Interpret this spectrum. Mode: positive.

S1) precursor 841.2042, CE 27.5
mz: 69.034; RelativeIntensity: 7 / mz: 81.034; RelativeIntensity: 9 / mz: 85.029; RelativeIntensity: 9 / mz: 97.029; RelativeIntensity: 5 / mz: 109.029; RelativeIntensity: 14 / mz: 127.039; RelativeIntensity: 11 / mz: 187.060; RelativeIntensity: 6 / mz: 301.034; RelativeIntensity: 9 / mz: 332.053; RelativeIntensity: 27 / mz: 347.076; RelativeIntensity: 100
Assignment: Tentative composition C36H41O23+. Likely class: Flavonoids.
Annotated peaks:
- 69.034 = C4H5O+
- 81.034 = C5H5O+
- 85.029 = C4H5O2+
- 97.029 = C5H5O2+
- 109.029 = C6H5O2+
- 127.039 = C6H7O3+
- 187.060 = C8H11O5+
- 301.034 = C15H9O7+
- 332.053 = C16H12O8+•
- 347.076 = C17H15O8+

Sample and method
Source given for the study: Sedum alfredii
Instrument: Q Exactive
Title: Reference metabolome of Sedum alfredii, several tissues, redundant spectra removed
